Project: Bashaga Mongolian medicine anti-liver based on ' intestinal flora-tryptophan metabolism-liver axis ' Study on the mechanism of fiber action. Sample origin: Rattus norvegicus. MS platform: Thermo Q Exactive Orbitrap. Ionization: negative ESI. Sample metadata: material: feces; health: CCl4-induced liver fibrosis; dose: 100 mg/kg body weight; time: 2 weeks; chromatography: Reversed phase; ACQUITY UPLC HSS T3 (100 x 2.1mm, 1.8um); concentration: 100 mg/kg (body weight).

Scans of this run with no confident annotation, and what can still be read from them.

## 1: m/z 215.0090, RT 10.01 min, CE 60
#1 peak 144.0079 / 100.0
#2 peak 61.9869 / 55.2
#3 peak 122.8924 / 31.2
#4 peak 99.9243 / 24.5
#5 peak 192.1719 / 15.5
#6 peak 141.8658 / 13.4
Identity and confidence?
Reads as inorganic or metal-containing ion. Estimated probability 0.80.

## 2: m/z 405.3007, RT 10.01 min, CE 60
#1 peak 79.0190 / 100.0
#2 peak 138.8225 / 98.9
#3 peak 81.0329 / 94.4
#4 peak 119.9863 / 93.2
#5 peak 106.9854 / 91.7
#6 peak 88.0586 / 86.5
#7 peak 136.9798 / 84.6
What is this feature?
Best ion formula, uncertain: C25H41O4-. Much of the strong signal is not assigned to this ion.

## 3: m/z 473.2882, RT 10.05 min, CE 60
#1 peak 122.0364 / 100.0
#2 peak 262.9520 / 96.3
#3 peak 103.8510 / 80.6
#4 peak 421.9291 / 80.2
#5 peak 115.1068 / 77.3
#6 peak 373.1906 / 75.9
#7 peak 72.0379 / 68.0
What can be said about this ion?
Best ion formula, uncertain: C26H42NaO6-. This ion alone may not settle the call. Much of the strong signal is not assigned to this ion.

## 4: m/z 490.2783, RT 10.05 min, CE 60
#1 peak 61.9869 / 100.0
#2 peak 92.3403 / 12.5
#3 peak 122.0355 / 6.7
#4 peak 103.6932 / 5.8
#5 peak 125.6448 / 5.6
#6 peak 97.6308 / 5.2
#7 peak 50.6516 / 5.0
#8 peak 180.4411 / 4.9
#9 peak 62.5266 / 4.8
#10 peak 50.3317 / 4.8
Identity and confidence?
Best ion formula, uncertain: C25H41NNaO7-. This ion alone may not settle the call.

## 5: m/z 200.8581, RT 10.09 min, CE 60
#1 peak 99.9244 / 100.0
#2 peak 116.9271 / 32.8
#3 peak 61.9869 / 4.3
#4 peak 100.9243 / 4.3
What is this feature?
Reads as inorganic or metal-containing ion. Estimated probability 0.80.

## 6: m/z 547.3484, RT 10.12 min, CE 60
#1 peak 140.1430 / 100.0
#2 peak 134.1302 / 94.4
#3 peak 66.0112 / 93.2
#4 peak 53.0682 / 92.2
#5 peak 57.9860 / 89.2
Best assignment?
Best ion formula, uncertain: C28H51O10-. This scan alone may not settle the call. Much of the strong signal is not assigned to this ion.

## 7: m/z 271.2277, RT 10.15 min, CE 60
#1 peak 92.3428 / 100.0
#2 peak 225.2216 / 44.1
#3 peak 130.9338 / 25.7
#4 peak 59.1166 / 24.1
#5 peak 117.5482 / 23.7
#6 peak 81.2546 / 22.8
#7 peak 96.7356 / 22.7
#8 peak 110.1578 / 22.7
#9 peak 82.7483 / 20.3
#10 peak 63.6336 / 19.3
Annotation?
Best ion formula, uncertain: C16H31O3-. This scan alone may not settle the call. Much of the strong signal is not assigned to this ion.

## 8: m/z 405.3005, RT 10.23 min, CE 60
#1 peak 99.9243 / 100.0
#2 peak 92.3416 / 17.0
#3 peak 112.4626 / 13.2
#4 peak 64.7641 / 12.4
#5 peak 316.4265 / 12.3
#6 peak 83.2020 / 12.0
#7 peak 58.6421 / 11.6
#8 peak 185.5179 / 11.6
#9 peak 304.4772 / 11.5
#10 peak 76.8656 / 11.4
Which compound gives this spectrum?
Best ion formula, uncertain: C25H41O4-. This scan alone may not settle the call. Much of the strong signal is not assigned to this ion.

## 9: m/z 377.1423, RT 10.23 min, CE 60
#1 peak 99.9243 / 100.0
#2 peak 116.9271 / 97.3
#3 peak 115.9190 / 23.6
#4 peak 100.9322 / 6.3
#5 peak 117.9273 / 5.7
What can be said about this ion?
Probably not a sample metabolite as such: iron adduct ion, FeC16H32NO3Cl-. Estimated probability 0.59.

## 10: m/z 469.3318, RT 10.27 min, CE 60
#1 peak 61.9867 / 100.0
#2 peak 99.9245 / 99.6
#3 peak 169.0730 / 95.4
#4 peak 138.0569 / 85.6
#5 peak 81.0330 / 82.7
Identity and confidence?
Best ion formula, uncertain: C30H45O4-. Much of the strong signal is not assigned to this ion.

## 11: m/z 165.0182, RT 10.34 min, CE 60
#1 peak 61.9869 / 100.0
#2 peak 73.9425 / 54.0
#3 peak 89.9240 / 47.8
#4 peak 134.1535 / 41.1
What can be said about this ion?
Reads as inorganic or metal-containing ion. Estimated probability 0.65.

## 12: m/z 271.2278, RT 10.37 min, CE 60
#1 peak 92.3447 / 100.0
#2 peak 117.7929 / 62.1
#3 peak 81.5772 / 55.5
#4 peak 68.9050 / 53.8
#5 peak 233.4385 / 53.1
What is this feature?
Composition C16H31O3-; not identified further. This scan alone may not settle the call. Much of the strong signal is not assigned to this ion.

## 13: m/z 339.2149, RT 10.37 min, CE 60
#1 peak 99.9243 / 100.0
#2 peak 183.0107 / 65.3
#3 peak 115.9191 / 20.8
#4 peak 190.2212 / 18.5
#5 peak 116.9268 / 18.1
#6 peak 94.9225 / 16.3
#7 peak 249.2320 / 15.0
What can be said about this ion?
Composition C17H32NaO5-; not identified further. This ion alone may not settle the call. Much of the strong signal is not assigned to this ion.

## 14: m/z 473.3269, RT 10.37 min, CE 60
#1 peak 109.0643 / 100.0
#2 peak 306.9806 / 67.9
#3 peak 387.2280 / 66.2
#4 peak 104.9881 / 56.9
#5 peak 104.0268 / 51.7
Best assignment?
Best ion formula, uncertain: C29H45O5-. Much of the strong signal is not assigned to this ion.

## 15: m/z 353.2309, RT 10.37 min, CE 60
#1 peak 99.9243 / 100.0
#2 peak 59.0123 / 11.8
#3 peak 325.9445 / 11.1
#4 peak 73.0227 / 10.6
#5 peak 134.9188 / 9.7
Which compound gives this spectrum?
Best ion formula, uncertain: C18H34NaO5-. This ion alone may not settle the call. Much of the strong signal is not assigned to this ion.

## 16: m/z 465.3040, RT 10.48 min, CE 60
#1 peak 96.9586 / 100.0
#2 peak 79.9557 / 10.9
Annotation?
Composition C27H45O4S-; not identified further.

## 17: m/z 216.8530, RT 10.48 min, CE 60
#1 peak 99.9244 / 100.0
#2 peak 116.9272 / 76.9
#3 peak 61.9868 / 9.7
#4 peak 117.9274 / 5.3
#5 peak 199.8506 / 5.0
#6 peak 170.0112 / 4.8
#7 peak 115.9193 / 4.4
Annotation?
Reads as inorganic or metal-containing ion. This scan alone may not settle the call. Estimated probability 0.78.

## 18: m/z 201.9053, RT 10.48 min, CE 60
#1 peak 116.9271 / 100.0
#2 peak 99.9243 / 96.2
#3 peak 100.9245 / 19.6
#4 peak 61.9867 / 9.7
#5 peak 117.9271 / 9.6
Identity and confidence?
Reads as inorganic or metal-containing ion. Estimated probability 0.80.

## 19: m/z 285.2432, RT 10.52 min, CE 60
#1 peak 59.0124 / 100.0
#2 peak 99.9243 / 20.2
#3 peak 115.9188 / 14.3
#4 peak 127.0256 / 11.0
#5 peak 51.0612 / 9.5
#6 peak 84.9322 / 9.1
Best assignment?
Best ion formula, uncertain: C17H33O3-. This scan alone may not settle the call.

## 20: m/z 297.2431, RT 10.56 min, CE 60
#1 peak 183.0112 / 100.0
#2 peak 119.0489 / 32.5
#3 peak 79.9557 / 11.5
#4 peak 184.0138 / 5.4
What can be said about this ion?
Composition C18H33O3-; not identified further. Much of the strong signal is not assigned to this ion. The spectrum may be mixed.

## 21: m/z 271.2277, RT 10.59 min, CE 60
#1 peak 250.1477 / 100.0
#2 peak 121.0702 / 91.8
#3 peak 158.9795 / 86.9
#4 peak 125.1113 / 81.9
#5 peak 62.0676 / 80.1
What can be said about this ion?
Composition C16H31O3-; not identified further. Much of the strong signal is not assigned to this ion.

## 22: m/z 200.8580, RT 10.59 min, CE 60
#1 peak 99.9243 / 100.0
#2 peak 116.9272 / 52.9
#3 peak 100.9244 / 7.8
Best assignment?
Reads as inorganic or metal-containing ion. Estimated probability 0.80.

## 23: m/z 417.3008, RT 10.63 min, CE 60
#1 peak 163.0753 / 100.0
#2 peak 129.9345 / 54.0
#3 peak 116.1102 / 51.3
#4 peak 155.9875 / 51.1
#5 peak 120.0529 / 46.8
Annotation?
Best ion formula, uncertain: C26H41O4-. Much of the strong signal is not assigned to this ion.

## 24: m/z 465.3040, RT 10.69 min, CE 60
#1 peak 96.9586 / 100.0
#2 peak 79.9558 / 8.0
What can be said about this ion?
Composition C27H45O4S-; not identified further. This scan alone may not settle the call.

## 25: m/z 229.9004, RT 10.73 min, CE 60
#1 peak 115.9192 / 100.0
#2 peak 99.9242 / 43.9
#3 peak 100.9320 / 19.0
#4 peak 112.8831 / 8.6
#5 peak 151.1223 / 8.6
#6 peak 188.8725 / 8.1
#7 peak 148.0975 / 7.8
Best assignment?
Reads as inorganic or metal-containing ion. Estimated probability 0.80.

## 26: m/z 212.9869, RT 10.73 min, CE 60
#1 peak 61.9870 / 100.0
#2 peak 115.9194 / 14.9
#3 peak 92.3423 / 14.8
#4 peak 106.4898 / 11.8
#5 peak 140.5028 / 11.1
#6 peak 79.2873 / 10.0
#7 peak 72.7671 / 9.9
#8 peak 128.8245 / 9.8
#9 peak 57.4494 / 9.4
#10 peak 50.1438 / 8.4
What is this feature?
Reads as inorganic or metal-containing ion. This scan alone may not settle the call. Estimated probability 0.78.

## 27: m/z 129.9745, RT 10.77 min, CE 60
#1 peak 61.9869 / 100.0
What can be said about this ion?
Reads as inorganic or metal-containing ion. Estimated probability 0.80.

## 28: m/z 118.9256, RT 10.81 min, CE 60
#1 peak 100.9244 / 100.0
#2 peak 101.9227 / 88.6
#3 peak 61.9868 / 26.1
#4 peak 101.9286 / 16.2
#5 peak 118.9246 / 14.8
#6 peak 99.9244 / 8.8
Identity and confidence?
Reads as inorganic or metal-containing ion. Estimated probability 0.80.

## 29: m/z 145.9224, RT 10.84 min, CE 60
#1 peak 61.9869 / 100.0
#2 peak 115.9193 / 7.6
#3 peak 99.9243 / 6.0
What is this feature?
Reads as inorganic or metal-containing ion. Estimated probability 0.80.

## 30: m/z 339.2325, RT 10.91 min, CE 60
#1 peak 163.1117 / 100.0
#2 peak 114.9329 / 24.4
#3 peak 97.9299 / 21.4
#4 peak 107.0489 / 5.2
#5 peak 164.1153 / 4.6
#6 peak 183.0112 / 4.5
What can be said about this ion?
[M-H]- of C23H32O2; best candidate, uncertain: 2,2`-Methylenebis(6-tert-butyl-p-cresol), Cc1cc(Cc2cc(C)cc(C(C)(C)C)c2O)c(O)c(C(C)(C)C)c1.
